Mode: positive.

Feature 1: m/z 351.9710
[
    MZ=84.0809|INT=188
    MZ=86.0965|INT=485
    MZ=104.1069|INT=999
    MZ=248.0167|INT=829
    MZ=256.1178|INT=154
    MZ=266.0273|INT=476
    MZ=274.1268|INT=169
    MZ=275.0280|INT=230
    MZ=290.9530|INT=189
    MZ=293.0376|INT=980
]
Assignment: Small ions: 104.1069 C5H14NO+, 86.0965 C5H12N+, 84.0809 C5H10N+. No confident formula. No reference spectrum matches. RT 1.1 min.

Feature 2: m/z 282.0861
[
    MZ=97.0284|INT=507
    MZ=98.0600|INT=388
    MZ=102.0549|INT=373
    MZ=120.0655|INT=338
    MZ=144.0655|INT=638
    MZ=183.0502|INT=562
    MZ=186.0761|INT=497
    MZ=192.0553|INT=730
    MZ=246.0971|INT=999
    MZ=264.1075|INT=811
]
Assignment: Small ions: 144.0655 C6H10NO3+, 120.0655 C4H10NO3+, 102.0549 C4H8NO2+, 98.0600 C5H8NO+, 97.0284 C5H5O2+. No confident formula. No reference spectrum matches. RT 1.1 min.

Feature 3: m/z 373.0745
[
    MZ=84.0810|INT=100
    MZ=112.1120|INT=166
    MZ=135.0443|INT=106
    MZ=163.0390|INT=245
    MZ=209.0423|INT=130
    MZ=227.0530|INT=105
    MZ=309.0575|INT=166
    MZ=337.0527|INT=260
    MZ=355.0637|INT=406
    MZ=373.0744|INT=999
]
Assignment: Precursor loses H2O to 355.0637, 2 H2O to 337.0527. Small ions: 112.1120 C7H14N+, 84.0810 C5H10N+. Candidate ion formulas, none certain: C17H19ClN2NaO2S+ (score 0.23, explains 97%). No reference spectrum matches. RT 7.3 min.

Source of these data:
Study organism: Solanum lycopersicum
Acquired on: Q Exactive
Method: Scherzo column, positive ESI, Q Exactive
Extract: methanol-water (1:1)
Study: Tomato Endophyte Positive Mode
